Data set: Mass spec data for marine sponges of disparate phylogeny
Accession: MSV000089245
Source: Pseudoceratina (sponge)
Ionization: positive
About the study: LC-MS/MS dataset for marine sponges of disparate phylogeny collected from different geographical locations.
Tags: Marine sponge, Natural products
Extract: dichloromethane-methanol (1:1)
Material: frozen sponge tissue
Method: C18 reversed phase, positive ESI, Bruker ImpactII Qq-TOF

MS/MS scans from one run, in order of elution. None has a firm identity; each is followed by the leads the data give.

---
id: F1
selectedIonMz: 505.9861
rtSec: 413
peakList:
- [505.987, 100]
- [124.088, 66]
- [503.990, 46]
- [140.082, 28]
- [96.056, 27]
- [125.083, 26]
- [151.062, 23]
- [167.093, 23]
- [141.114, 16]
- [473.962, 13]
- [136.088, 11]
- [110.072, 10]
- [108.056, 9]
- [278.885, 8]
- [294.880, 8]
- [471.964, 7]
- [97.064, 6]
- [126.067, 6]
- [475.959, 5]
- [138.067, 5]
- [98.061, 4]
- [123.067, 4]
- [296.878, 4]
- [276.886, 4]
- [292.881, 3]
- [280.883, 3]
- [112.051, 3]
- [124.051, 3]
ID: Losses from the precursor: CH4O to 473.962. Low-mass fragments fit 98.061 C5H8NO+.

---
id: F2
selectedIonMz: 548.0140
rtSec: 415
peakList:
- [122.072, 100, "C6H8N3+"]
- [136.087, 94, "C7H10N3+"]
- [517.993, 66]
- [152.082, 44, "C7H10N3O+"]
- [110.072, 36, "C5H8N3+"]
- [138.067, 30, "C6H8N3O+"]
- [485.975, 29, "C16H18Br2N5O3+ (loss of C2H6O2)"]
- [515.991, 26, "C17H20Br2N5O4+ (loss of CH4O)"]
- [520.000, 16]
- [124.088, 13, "C6H10N3+"]
- [94.066, 12, "C6H8N+"]
- [548.010, 12, "C18H24Br2N5O5+ precursor"]
- [519.000, 11]
- [142.061, 10, "C5H8N3O2+"]
- [80.050, 10, "C5H6N+"]
- [483.963, 10, "C16H16Br2N5O3+ (loss of C2H8O2)"]
- [487.977, 10]
- [139.098, 9, "C6H11N4+"]
- [150.104, 9]
- [163.062, 9, "C7H7N4O+"]
- [151.099, 8, "C7H11N4+"]
- [276.885, 8]
- [137.085, 8]
- [516.996, 8]
- [95.061, 8, "C5H7N2+"]
- [154.062, 8, "C6H8N3O2+"]
- [278.885, 8]
- [154.098, 7, "C7H12N3O+"]
ID: Likely formula C18H23Br2N5O5 ([M+H]+, ion C18H24Br2N5O5+). A better scan would help confirm this.

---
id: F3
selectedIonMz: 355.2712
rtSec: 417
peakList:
- [355.271, 100, "C18H35N4O3+ precursor"]
- [189.135, 7, "C7H17N4O2+"]
- [213.981, 7]
- [294.899, 7]
- [279.874, 6]
- [84.081, 5, "C5H10N+"]
- [116.071, 4, "C5H10NO2+"]
- [167.143, 4, "C11H19O+"]
- [172.108, 3, "C7H14N3O2+"]
- [144.114, 3]
- [130.087, 3, "C6H12NO2+"]
- [352.977, 3]
- [83.086, 3, "C6H11+"]
- [278.881, 3]
- [126.103, 2, "C6H12N3+"]
- [200.973, 2]
- [158.092, 2, "C6H12N3O2+"]
- [70.066, 2, "C4H8N+"]
ID: Tentatively the lipid FA 12:1 amide of arginine (C18H34N4O3, [M+H]+).

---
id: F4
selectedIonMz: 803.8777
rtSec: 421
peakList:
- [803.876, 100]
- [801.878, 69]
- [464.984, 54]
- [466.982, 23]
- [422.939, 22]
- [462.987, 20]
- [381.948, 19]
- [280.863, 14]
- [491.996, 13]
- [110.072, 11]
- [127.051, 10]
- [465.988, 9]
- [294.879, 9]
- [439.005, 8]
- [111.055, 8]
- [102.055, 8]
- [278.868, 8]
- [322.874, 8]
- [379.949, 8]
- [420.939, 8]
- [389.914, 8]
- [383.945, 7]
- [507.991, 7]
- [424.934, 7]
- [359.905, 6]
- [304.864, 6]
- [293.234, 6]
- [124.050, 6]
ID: Low-mass fragments fit 111.055 C5H7N2O+, 102.055 C4H8NO2+.

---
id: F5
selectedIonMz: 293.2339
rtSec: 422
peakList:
- [110.072, 100, "C5H8N3+"]
- [293.233, 91, "C16H29N4O+ precursor"]
- [98.072, 7, "C4H8N3+"]
- [111.075, 6]
- [127.098, 5, "C5H11N4+"]
- [69.034, 2]
ID: Likely formula C16H28N4O ([M+H]+, ion C16H29N4O+).

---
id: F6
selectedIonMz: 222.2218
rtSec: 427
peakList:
- [222.222, 100, "C15H28N+ precursor"]
- [220.207, 3]
- [84.082, 3, "C5H10N+"]
- [81.071, 3, "C6H9+"]
- [96.082, 3, "C6H10N+"]
- [201.198, 2]
- [95.086, 2, "C7H11+"]
- [146.061, 2]
- [69.071, 2, "C5H9+"]
- [79.055, 2, "C6H7+"]
ID: Likely formula C15H27N ([M+H]+, ion C15H28N+).
Structure candidates for C15H27N [M+H]+, most likely first: C=CCCCCCCCCCCCCC#N (in silico), p=0.14; other, p=0.86

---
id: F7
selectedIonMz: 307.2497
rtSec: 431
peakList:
- [307.252, 100, "C17H31N4O+ precursor"]
- [124.088, 87, "C6H10N3+"]
- [124.052, 14, "C5H6N3O+"]
- [122.072, 10, "C6H8N3+"]
- [167.094, 10, "C7H11N4O+"]
- [96.056, 8, "C4H6N3+"]
- [125.091, 7]
- [141.114, 6, "C6H13N4+"]
- [305.237, 3]
- [167.145, 3]
- [184.172, 2]
ID: Best ion formula, uncertain: C17H31N4O+.

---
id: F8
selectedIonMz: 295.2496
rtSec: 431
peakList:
- [295.252, 100, "C16H31N4O+ precursor"]
- [110.072, 88, "C5H8N3+"]
- [124.088, 85, "C6H10N3+"]
- [293.236, 78]
- [293.298, 43]
- [141.115, 9, "C6H13N4+"]
- [96.056, 9, "C4H6N3+"]
- [84.082, 8, "C5H10N+"]
- [111.075, 7]
- [72.082, 7, "C4H10N+"]
- [98.072, 6, "C4H8N3+"]
- [125.091, 5]
- [127.099, 3]
- [167.145, 3]
ID: Likely formula C16H30N4O ([M+H]+, ion C16H31N4O+). A better scan would help confirm this.

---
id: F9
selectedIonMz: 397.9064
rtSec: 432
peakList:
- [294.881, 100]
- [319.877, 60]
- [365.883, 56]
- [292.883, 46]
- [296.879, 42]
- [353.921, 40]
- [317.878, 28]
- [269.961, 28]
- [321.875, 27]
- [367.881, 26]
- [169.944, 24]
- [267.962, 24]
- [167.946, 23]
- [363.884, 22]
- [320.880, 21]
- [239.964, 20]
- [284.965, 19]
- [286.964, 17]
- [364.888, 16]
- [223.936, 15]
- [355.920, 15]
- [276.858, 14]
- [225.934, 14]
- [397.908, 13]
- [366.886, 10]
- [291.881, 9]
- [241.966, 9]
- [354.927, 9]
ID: Reads as inorganic or metal-containing ion.

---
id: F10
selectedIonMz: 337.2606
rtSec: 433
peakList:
- [122.072, 100, "C6H8N3+"]
- [305.236, 30, "C17H29N4O+ (loss of CH4O)"]
- [124.052, 20, "C5H6N3O+"]
- [307.215, 12, "C16H27N4O2+ (loss of C2H6)"]
- [306.240, 5]
- [123.075, 5]
- [184.171, 5, "C11H22NO+"]
- [139.099, 5, "C6H11N4+"]
- [242.722, 3]
- [112.052, 3]
- [80.051, 2]
- [136.088, 2]
- [337.263, 2, "C18H33N4O2+ precursor"]
ID: Best ion formula, uncertain: C18H33N4O2+.

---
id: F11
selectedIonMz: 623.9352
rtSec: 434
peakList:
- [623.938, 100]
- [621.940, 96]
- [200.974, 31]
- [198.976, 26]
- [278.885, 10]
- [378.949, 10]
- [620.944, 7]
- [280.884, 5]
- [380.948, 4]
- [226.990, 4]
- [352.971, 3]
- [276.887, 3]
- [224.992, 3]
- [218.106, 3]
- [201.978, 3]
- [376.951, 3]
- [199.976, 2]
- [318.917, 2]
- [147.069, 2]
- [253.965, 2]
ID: Reads as inorganic or metal-containing ion.

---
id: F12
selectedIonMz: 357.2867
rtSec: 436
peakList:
- [357.287, 100, "C18H37N4O3+ precursor"]
- [355.270, 25]
- [144.113, 13, "C6H14N3O+"]
- [84.082, 12, "C5H10N+"]
- [130.086, 11, "C6H12NO2+"]
- [189.135, 10, "C7H17N4O2+"]
- [172.108, 8, "C7H14N3O2+"]
- [116.071, 6, "C5H10NO2+"]
- [126.104, 5]
ID: Best ion formula, uncertain: C18H37N4O3+. A better scan would help confirm this.

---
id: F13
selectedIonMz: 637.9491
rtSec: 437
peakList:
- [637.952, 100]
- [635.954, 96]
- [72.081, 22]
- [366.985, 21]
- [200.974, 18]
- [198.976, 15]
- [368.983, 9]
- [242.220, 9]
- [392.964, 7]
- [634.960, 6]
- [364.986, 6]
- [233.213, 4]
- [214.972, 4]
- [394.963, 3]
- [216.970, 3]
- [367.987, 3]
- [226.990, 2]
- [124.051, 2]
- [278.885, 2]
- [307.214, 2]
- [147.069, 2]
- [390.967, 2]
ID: Reads as inorganic or metal-containing ion.

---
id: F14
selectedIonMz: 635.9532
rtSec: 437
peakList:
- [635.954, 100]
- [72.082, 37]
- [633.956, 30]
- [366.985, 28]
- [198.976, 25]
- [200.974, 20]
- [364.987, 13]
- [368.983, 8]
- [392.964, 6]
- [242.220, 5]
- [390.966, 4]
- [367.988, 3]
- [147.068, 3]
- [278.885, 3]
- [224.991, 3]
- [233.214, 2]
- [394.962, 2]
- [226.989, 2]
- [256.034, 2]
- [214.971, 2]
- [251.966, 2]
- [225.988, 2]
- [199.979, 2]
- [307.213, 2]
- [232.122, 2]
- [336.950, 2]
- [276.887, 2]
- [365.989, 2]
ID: Reads as inorganic or metal-containing ion.

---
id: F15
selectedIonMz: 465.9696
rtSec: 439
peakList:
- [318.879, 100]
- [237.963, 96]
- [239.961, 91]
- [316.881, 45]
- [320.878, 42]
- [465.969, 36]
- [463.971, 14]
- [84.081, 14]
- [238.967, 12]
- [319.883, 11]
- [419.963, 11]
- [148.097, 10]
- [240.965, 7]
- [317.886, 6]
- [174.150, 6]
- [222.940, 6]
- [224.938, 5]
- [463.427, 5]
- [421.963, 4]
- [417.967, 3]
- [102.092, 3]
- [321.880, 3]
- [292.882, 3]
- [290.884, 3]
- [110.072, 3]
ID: Reads as inorganic or metal-containing ion.
